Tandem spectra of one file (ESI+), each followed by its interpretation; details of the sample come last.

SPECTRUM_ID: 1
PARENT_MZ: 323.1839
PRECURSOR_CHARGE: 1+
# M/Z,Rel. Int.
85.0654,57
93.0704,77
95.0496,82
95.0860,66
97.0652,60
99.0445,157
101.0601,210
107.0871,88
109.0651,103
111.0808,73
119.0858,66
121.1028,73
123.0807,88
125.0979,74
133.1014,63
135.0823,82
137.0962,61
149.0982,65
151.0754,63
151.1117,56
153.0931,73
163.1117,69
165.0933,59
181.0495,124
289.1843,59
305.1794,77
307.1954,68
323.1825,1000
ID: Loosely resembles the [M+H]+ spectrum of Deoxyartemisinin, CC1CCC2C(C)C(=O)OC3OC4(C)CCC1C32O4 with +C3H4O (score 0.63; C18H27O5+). Small ions: 109.0651 C7H9O+, 101.0601 C5H9O2+, 99.0445 C5H7O2+, 95.0496 C6H7O+, 93.0704 C7H9+. It comes off at 194 s.

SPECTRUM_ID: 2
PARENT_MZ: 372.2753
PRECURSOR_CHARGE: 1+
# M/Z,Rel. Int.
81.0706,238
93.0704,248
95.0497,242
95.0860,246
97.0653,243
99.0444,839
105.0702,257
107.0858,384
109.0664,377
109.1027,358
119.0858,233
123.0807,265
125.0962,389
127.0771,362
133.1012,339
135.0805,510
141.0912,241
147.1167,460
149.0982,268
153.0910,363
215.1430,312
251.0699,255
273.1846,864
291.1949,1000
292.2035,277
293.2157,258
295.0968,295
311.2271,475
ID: C20H38NO5+; most likely C20H34O5 as [M+NH4]+. No structure assigned. It comes off at 194 s.

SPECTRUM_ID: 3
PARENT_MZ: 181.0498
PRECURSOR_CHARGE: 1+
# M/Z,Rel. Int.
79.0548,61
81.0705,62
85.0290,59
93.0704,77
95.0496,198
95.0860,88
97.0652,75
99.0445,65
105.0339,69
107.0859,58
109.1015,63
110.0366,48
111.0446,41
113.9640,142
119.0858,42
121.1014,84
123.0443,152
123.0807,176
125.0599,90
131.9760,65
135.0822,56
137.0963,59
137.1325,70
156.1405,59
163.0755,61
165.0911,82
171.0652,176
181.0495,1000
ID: [M+H-H2O]+ of C9H10O5; probably Syringic acid, COc1cc(C(=O)O)cc(OC)c1O or a near isomer. It comes off at 193 s.

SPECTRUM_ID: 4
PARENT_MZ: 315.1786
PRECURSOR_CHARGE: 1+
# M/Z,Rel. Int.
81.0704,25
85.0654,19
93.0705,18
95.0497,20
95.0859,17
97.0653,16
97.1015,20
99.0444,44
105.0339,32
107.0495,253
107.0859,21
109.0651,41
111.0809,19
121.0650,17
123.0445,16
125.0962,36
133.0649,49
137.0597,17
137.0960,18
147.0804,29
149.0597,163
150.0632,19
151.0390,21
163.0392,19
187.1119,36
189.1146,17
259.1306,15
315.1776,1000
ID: Small ions: 109.0651 C7H9O+, 107.0859 C8H11+, 107.0495 C7H7O+, 99.0444 C5H7O2+, 81.0704 C6H9+. It comes off at 193 s.

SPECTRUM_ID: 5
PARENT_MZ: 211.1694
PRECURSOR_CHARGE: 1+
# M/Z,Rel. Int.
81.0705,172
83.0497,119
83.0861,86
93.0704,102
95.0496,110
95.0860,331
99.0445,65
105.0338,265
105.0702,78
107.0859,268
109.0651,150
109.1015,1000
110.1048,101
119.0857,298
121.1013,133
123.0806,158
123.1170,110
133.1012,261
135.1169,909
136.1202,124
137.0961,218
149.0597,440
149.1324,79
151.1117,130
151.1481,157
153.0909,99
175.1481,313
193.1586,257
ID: C13H23O2+; most likely C13H22O2 as [M+H]+. No structure assigned. It comes off at 194 s.

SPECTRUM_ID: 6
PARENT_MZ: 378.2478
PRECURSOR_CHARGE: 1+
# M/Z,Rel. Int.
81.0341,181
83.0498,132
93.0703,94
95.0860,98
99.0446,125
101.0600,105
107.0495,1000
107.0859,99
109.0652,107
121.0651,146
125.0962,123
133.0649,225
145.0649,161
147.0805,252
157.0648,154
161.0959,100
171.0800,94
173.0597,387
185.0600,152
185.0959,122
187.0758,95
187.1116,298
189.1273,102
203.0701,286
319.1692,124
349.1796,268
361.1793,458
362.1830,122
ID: C18H36NO7+; most likely C18H32O7 as [M+NH4]+. No structure assigned. This scan alone may not settle the call. It comes off at 197 s.

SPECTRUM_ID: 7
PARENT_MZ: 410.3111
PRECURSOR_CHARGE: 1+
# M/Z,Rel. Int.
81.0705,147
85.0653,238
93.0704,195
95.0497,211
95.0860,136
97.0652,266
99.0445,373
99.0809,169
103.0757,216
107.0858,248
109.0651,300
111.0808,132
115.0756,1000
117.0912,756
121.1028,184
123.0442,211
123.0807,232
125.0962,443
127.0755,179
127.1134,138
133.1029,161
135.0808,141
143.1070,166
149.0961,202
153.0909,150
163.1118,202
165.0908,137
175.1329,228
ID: Tentative composition C20H44NO7+. Another ion of the same compound would help confirm this. It comes off at 201 s.

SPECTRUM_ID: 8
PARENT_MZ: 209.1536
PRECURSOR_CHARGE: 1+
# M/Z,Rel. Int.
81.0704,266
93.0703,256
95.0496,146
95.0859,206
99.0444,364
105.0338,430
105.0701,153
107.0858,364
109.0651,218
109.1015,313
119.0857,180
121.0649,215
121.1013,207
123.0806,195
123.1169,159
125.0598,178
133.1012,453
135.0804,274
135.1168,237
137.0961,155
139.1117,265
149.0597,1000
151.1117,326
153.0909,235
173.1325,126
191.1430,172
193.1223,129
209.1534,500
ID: C13H21O2+; most likely C13H20O2 as [M+H]+. No structure assigned. It comes off at 199 s.
Candidates for C13H20O2 [M+H]+, with the chance of each: CC(=O)C=CC12OC1(C)CCCC2(C)C 0.09 | CC1=CC(=O)CC(C)(C)C1C=CC(C)O 0.06 | none of these 0.85

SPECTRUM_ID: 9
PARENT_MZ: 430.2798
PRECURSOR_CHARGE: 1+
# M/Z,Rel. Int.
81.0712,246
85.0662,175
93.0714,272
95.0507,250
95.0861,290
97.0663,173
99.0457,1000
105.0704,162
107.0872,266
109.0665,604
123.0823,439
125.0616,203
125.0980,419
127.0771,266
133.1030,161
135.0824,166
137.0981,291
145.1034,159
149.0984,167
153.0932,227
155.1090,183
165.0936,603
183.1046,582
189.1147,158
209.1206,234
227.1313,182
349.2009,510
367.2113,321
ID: Composition C22H40NO7+; not identified further. This scan alone may not settle the call. Much of the strong signal is not assigned to this ion. It comes off at 202 s.

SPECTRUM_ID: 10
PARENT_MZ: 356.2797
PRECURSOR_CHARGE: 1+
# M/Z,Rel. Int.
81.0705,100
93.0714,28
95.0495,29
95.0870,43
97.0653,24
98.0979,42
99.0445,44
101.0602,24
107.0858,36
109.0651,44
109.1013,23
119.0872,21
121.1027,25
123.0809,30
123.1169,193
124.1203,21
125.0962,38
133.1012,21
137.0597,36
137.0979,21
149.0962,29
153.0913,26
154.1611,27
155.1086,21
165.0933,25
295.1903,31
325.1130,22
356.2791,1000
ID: Tentative composition C20H38NO4+. It comes off at 199 s.

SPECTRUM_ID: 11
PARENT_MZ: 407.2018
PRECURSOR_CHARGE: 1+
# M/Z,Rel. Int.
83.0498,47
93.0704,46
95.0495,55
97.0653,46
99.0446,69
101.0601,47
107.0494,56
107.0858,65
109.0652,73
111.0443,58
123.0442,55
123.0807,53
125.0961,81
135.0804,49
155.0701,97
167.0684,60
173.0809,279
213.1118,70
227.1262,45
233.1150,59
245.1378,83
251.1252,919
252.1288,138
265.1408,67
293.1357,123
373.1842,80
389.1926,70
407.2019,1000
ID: Tentative formulas, best first: C17H31N2O9+ 0.53. Top candidate: [M+H]+ of C17H30N2O9. Small ions: 111.0443 C6H7O2+, 109.0652 C7H9O+, 107.0858 C8H11+, 107.0494 C7H7O+, 99.0446 C5H7O2+. It comes off at 200 s.

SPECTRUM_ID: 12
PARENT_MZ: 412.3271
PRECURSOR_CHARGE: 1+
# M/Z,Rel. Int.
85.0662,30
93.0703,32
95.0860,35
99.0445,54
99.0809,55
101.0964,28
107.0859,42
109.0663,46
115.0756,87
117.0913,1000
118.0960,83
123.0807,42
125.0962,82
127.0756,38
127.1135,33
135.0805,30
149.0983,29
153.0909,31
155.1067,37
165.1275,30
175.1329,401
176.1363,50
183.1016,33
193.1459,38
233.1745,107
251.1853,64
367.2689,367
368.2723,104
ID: Tentative composition C20H46NO7+. It comes off at 196 s.
Candidates for C20H42O7 [M+NH4]+, with the chance of each: CCOCC(C)OCC(C)OCC(C)OCC(C)OCC(C)OCC(C)O 0.21 | CCOC(C)COC(C)COC(C)COC(C)COC(C)COC(C)CO 0.09 | none of these 0.70

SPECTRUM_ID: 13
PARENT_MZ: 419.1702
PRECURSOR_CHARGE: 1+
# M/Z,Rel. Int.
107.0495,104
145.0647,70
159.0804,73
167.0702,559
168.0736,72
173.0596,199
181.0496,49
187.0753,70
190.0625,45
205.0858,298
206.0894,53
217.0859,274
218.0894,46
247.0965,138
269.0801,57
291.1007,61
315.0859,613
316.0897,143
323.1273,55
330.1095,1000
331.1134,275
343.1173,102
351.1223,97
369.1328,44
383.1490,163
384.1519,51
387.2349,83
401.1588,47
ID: [M+H]+ of C22H26O8; probably syringaresinol, COc1cc(C2OCC3C(c4cc(OC)c(O)c(OC)c4)OCC23)cc(OC)c1O or a near isomer. It comes off at 198 s.
Candidates for C22H26O8 [M+H]+, with the chance of each: syringaresinol, COc1cc(C2OCC3C(c4cc(OC)c(O)c(OC)c4)OCC23)cc(OC)c1O 0.33 | none of these 0.67

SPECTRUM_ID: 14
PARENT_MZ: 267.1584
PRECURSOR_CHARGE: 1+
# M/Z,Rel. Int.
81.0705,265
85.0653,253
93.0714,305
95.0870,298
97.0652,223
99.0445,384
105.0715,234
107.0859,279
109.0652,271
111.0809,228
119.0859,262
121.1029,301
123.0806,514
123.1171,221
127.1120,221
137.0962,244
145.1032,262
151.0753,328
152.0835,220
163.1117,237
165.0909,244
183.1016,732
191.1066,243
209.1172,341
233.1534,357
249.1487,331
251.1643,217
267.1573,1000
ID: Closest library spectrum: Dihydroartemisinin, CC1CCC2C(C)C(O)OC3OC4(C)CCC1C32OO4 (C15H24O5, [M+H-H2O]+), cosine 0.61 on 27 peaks; too weak to name it. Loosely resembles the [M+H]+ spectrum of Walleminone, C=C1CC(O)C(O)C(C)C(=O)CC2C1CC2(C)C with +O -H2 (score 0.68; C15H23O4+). Tentative formulas, best first: C15H23O4+ 0.77. Losses from the precursor: H2O to 249.1487. Small ions: 119.0859 C9H11+, 109.0652 C7H9O+, 107.0859 C8H11+, 99.0445 C5H7O2+, 81.0705 C6H9+. It comes off at 192 s.

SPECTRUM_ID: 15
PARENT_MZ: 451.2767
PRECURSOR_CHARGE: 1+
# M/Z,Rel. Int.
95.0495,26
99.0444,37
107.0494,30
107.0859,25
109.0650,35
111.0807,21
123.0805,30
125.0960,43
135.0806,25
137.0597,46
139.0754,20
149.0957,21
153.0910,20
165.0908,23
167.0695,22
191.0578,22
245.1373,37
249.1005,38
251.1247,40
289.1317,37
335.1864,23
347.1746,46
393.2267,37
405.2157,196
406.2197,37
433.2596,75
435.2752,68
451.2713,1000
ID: Small ions: 109.0650 C7H9O+, 107.0859 C8H11+, 107.0494 C7H7O+, 99.0444 C5H7O2+, 95.0495 C6H7O+. It comes off at 196 s.

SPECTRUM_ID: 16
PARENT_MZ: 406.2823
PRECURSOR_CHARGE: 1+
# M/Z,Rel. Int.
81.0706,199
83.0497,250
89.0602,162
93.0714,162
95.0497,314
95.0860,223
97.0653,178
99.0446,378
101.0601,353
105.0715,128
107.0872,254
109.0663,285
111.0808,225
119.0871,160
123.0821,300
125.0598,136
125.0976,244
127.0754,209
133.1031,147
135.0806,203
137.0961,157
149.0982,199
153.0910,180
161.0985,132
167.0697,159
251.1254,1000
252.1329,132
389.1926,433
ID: Small ions: 111.0808 C7H11O+, 101.0601 C5H9O2+, 99.0446 C5H7O2+, 95.0497 C6H7O+, 83.0497 C5H7O+. It comes off at 196 s.

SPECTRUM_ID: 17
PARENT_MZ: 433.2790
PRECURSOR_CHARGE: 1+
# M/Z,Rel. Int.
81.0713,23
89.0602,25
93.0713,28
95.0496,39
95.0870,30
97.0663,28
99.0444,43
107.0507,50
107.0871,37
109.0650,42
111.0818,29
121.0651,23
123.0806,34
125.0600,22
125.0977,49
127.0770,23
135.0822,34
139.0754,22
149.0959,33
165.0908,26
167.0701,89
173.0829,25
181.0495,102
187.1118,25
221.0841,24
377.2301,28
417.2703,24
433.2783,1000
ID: Small ions: 121.0651 C8H9O+, 109.0650 C7H9O+, 99.0444 C5H7O2+, 95.0496 C6H7O+, 89.0602 C4H9O2+. Often a marker: 89.0602 (polyethylene glycol unit); isomers are possible. It comes off at 201 s.

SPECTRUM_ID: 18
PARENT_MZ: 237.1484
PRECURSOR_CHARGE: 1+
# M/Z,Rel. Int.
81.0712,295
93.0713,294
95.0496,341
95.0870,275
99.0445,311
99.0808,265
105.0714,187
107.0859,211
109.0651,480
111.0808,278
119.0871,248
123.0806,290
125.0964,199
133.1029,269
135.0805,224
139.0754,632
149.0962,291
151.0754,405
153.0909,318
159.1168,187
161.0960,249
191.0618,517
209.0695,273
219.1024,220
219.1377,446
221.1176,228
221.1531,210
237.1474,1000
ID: C14H21O3+; most likely C14H20O3 as [M+H]+. No structure assigned. It comes off at 190 s.
Candidates for C14H20O3 [M+H]+, with the chance of each: CC(=O)C=C(C)C12OOC(C=C1C)CC2(C)C 0.10 | none of these 0.90

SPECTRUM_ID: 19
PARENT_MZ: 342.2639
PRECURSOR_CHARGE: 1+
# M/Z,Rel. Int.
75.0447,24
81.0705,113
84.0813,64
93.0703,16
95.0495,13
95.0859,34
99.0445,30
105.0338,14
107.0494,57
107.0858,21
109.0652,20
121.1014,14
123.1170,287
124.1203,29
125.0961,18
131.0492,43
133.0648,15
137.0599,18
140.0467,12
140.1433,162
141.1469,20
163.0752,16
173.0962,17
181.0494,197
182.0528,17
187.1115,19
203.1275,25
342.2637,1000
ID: Tentative composition C19H36NO4+. It comes off at 198 s.

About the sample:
Listed for the study as a whole: Homo sapiens, environmental samples
Acquired on: Orbitrap (Q-Exactive)
Study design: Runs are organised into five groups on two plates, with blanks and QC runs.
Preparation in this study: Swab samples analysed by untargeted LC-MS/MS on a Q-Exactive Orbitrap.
Material: swab
